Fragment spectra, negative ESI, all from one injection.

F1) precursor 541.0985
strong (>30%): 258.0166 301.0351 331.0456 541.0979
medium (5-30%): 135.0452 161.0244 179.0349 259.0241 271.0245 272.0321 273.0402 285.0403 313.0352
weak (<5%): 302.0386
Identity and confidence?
Tentatively O=C(OC1C(O)C(CO)OC(c2c(O)cc3oc4cc(O)c(O)cc4c(=O)c3c2O)C1O)c1ccc(O)cc1 or a related isomer (C26H22O13, [M-H]-). Class: Benzopyrans. Confidence 0.51. Collision energy 27.5.
Peak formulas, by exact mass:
- 135.0452 = C8H7O2-
- 161.0244 = C9H5O3-
- 179.0349 = C9H7O4-
- 273.0402 = C14H9O6-
- 285.0403 = C15H9O6-
- 301.0351 = C15H9O7-
- 313.0352 = C16H9O7-
- 331.0456 = C16H11O8-
- 541.0979 = C26H21O13- precursor

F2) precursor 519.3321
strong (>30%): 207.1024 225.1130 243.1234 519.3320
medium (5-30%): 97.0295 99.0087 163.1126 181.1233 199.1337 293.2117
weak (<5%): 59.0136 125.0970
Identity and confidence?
Best ion formula, uncertain: C30H47O7-. Confidence 0.83. Collision energy 27.5.
Peak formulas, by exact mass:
- 59.0136 = C2H3O2-
- 97.0295 = C5H5O2-
- 99.0087 = C4H3O3-
- 125.0970 = C8H13O-
- 163.1126 = C11H15O-
- 181.1233 = C11H17O2-
- 199.1337 = C11H19O3-
- 207.1024 = C12H15O3-
- 225.1130 = C12H17O4-
- 243.1234 = C12H19O5-
- 519.3320 = C30H47O7- precursor

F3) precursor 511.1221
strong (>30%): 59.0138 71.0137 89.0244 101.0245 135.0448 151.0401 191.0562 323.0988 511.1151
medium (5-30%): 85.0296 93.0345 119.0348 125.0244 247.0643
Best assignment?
Small ions: 125.0244 C6H5O3-, 101.0245 C4H5O3-, 93.0345 C6H5O-, 89.0244 C3H5O3-, 85.0296 C4H5O2-, 71.0137 C3H3O2-, 59.0138 C2H3O2-. Often a marker: 93.0345 (phenolate), 89.0244 (lactate); isomers are possible. Collision energy 27.5.

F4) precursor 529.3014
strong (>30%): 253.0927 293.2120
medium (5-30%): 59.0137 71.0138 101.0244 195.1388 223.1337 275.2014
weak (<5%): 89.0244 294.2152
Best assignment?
A weak lead: MGMG 18:3;O, C27H46O10, [M-H]-. Confidence 0.59. Collision energy 27.5.
Peak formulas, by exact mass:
- 59.0137 = C2H3O2-
- 71.0138 = C3H3O2-
- 89.0244 = C3H5O3-
- 101.0244 = C4H5O3-
- 195.1388 = C12H19O2-
- 223.1337 = C13H19O3-
- 253.0927 = C9H17O8-
- 275.2014 = C18H27O2-
- 293.2120 = C18H29O3-

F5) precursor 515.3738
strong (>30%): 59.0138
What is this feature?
C32H51O5-; most likely C32H52O5 as [M-H]-. No structure assigned. Confidence 0.74. Collision energy 27.5.
Peak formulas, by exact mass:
- 59.0138 = C2H3O2-

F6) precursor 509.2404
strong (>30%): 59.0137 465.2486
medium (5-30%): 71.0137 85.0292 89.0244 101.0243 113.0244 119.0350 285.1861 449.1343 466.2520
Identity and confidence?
Best ion formula, uncertain: C26H37O10-. Confidence 0.51. Collision energy 27.5.
Peak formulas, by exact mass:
- 59.0137 = C2H3O2-
- 71.0137 = C3H3O2-
- 85.0292 = C4H5O2-
- 89.0244 = C3H5O3-
- 101.0243 = C4H5O3-
- 113.0244 = C5H5O3-
- 119.0350 = C4H7O4-
- 285.1861 = C19H25O2-

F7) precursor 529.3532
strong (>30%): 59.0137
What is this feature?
Best ion formula, uncertain: C32H49O6-. Confidence 0.61. Collision energy 27.5.
Peak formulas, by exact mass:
- 59.0137 = C2H3O2-

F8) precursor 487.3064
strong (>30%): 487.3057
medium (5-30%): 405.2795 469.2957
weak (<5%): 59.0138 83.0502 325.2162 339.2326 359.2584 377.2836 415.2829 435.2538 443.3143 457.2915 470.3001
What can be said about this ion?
Neutral losses: H2O to 469.2957. Small ions: 83.0502 C5H7O-, 59.0138 C2H3O2-. Collision energy 27.5.

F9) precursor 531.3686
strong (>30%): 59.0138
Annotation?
C32H51O6-; most likely C32H52O6 as [M-H]-. No structure assigned. Confidence 0.75. Collision energy 27.5.
Peak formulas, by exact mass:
- 59.0138 = C2H3O2-

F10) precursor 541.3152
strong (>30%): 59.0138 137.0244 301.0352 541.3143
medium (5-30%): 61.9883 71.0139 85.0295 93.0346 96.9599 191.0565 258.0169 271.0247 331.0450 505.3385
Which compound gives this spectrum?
Neutral losses: HCl to 505.3385. Small ions: 93.0346 C6H5O-, 85.0295 C4H5O2-, 71.0139 C3H3O2-, 59.0138 C2H3O2-. Often a marker: 93.0346 (phenolate); isomers are possible. Collision energy 27.5.

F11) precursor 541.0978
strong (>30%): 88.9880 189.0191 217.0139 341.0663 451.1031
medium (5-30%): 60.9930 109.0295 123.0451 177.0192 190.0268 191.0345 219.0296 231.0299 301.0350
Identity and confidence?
Small ions: 123.0451 C7H7O2-, 109.0295 C6H5O2-. Collision energy 27.5.

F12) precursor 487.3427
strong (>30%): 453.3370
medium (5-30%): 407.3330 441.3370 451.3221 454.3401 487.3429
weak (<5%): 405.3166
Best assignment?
The ion is C30H47O5-. Collision energy 27.5.

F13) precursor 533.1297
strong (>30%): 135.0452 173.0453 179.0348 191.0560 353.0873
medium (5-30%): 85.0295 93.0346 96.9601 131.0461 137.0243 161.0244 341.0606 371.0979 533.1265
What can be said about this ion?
Best ion formula, uncertain: C25H25O13-. This spectrum alone may not be enough to confirm it. Confidence 0.59. Collision energy 27.5.
Peak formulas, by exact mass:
- 85.0295 = C4H5O2-
- 93.0346 = C6H5O-
- 135.0452 = C8H7O2-
- 137.0243 = C7H5O3-
- 161.0244 = C9H5O3-
- 173.0453 = C7H9O5-
- 179.0348 = C9H7O4-
- 191.0560 = C7H11O6-
- 353.0873 = C16H17O9-
- 371.0979 = C16H19O10-
- 533.1265 = C25H25O13- precursor

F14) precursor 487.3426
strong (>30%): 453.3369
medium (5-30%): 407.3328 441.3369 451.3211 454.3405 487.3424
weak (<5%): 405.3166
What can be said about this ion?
The ion is C30H47O5-. Collision energy 27.5.

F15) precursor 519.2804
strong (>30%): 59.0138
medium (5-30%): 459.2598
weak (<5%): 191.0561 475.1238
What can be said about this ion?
Best ion formula, uncertain: C25H43O11-. Confidence 0.84. Collision energy 27.5.
Peak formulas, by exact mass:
- 59.0138 = C2H3O2-
- 191.0561 = C7H11O6-
- 459.2598 = C23H39O9-

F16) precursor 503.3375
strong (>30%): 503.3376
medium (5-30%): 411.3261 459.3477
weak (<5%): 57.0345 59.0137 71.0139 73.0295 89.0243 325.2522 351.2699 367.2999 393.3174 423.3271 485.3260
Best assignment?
The ion is C30H47O6-. Confidence 1.00. Collision energy 27.5.
Peak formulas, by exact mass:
- 57.0345 = C3H5O-
- 59.0137 = C2H3O2-
- 71.0139 = C3H3O2-
- 73.0295 = C3H5O2-
- 89.0243 = C3H5O3-
- 351.2699 = C25H35O-
- 393.3174 = C28H41O-
- 423.3271 = C29H43O2-
- 459.3477 = C29H47O4-
- 503.3376 = C30H47O6- precursor

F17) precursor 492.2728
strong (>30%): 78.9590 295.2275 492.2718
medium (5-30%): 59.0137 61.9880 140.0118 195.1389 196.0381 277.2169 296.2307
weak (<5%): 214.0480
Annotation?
A weak lead: LPE 18:2;O, C23H44NO8P, [M-H]-. Confidence 0.90. Collision energy 27.5.
Peak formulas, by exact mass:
- 59.0137 = C2H3O2-
- 78.9590 = O3P-
- 140.0118 = C2H7NO4P-
- 195.1389 = C12H19O2-
- 196.0381 = C5H11NO5P-
- 214.0480 = C5H13NO6P-
- 277.2169 = C18H29O2-
- 295.2275 = C18H31O3-
- 492.2718 = C23H43NO8P- precursor

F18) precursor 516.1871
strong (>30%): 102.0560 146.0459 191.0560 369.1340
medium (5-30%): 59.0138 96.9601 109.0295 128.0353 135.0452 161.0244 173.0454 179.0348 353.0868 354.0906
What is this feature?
Tentative formulas, best first: C20H39NO8PS2-, score 0.37. Small ions: 128.0353 C5H6NO3-, 109.0295 C6H5O2-, 102.0560 C4H8NO2-, 59.0138 C2H3O2-. Collision energy 27.5.

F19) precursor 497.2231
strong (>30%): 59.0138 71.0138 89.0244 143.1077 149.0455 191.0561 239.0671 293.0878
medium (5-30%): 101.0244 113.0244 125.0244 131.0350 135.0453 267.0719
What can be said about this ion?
Best ion formula, uncertain: C21H37O13-. Confidence 0.63. Collision energy 27.5.
Peak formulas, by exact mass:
- 59.0138 = C2H3O2-
- 71.0138 = C3H3O2-
- 89.0244 = C3H5O3-
- 101.0244 = C4H5O3-
- 113.0244 = C5H5O3-
- 125.0244 = C6H5O3-
- 131.0350 = C5H7O4-
- 135.0453 = C8H7O2-
- 143.1077 = C8H15O2-
- 149.0455 = C5H9O5-
- 191.0561 = C7H11O6-
- 267.0719 = C9H15O9-
- 293.0878 = C11H17O9-
Ranked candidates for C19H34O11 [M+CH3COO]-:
- CCCCCCCC(=O)OC1OC(COC2OCC(O)C(O)C2O)C(O)C(O)C1O (in silico) 0.11
- not listed 0.89

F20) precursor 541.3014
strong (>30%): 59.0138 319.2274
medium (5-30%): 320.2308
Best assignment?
C28H45O10-; most likely C26H42O8 as [M+CH3COO]-. No structure assigned. Confidence 0.76. Collision energy 27.5.
Peak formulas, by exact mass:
- 59.0138 = C2H3O2-
- 319.2274 = C20H31O3-

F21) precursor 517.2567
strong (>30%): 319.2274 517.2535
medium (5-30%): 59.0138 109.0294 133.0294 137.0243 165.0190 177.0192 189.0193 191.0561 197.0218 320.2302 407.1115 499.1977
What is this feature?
Small ions: 137.0243 C7H5O3-, 109.0294 C6H5O2-, 59.0138 C2H3O2-. Often a marker: 137.0243 (hydroxybenzoate); isomers are possible. Collision energy 27.5.

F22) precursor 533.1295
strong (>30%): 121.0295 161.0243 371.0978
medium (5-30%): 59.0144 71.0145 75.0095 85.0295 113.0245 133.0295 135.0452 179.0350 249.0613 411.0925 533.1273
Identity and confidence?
The ion is C25H25O13-. Confidence 0.99. Collision energy 27.5.
Peak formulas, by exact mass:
- 59.0144 = C2H3O2-
- 71.0145 = C3H3O2-
- 75.0095 = C2H3O3-
- 85.0295 = C4H5O2-
- 113.0245 = C5H5O3-
- 121.0295 = C7H5O2-
- 133.0295 = C8H5O2-
- 135.0452 = C8H7O2-
- 161.0243 = C9H5O3-
- 179.0350 = C9H7O4-
- 249.0613 = C9H13O8-
- 533.1273 = C25H25O13- precursor

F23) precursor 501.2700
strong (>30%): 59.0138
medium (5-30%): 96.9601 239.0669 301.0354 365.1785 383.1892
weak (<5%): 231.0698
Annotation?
Best ion formula, uncertain: C25H41O10-. Confidence 0.76. Collision energy 27.5.
Peak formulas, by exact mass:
- 59.0138 = C2H3O2-

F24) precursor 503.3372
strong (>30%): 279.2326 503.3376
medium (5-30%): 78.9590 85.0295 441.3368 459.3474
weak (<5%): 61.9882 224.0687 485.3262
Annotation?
Best ion formula, uncertain: C30H47O6-. Confidence 0.79. Collision energy 27.5.
Peak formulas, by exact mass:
- 85.0295 = C4H5O2-
- 279.2326 = C18H31O2-
- 441.3368 = C29H45O3-
- 459.3474 = C29H47O4-
- 503.3376 = C30H47O6- precursor

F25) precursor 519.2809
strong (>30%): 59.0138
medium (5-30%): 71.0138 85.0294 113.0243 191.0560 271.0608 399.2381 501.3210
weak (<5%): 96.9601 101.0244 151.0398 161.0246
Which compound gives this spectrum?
Best ion formula, uncertain: C25H43O11-. Confidence 0.84. Collision energy 27.5.
Peak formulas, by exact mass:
- 59.0138 = C2H3O2-
- 71.0138 = C3H3O2-
- 85.0294 = C4H5O2-
- 101.0244 = C4H5O3-
- 113.0243 = C5H5O3-
- 151.0398 = C8H7O3-
- 161.0246 = C9H5O3-
- 191.0560 = C7H11O6-
- 271.0608 = C15H11O5-

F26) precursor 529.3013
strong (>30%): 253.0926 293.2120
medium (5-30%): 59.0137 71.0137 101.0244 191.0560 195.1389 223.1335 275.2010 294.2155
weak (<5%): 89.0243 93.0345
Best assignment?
A weak lead: MGMG 18:3;O, C27H46O10, [M-H]-. Confidence 0.59. Collision energy 27.5.
Peak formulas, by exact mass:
- 59.0137 = C2H3O2-
- 71.0137 = C3H3O2-
- 89.0243 = C3H5O3-
- 93.0345 = C6H5O-
- 101.0244 = C4H5O3-
- 191.0560 = C7H11O6-
- 195.1389 = C12H19O2-
- 223.1335 = C13H19O3-
- 253.0926 = C9H17O8-
- 293.2120 = C18H29O3-

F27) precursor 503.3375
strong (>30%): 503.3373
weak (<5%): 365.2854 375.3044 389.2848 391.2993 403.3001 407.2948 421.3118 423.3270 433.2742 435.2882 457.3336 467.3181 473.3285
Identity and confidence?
The ion is C30H47O6-. Confidence 1.00. Collision energy 27.5.
Peak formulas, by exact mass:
- 365.2854 = C26H37O-
- 389.2848 = C28H37O-
- 403.3001 = C29H39O-
- 421.3118 = C29H41O2-
- 423.3270 = C29H43O2-
- 433.2742 = C29H37O3-
- 457.3336 = C29H45O4-
- 467.3181 = C30H43O4-
- 473.3285 = C29H45O5-
- 503.3373 = C30H47O6- precursor

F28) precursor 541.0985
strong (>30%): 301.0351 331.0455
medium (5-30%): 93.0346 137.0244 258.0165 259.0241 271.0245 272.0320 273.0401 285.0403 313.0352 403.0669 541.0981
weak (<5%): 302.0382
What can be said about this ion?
Tentatively O=C(OC1C(O)C(CO)OC(c2c(O)cc3oc4cc(O)c(O)cc4c(=O)c3c2O)C1O)c1ccc(O)cc1 or a related isomer (C26H22O13, [M-H]-). Class: Benzopyrans. Confidence 0.51. Collision energy 27.5.
Peak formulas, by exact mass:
- 93.0346 = C6H5O-
- 137.0244 = C7H5O3-
- 273.0401 = C14H9O6-
- 285.0403 = C15H9O6-
- 301.0351 = C15H9O7-
- 313.0352 = C16H9O7-
- 331.0455 = C16H11O8-
- 403.0669 = C19H15O10-
- 541.0981 = C26H21O13- precursor

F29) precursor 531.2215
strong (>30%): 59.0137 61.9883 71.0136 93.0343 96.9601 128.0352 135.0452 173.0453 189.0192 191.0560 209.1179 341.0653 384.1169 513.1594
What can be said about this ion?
Small ions: 128.0352 C5H6NO3-, 93.0343 C6H5O-, 71.0136 C3H3O2-, 59.0137 C2H3O2-. Often a marker: 93.0343 (phenolate); isomers are possible. Collision energy 27.5.

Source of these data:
Organism listed for the study: Coffea arabica
MS platform: Q Exactive
Dataset: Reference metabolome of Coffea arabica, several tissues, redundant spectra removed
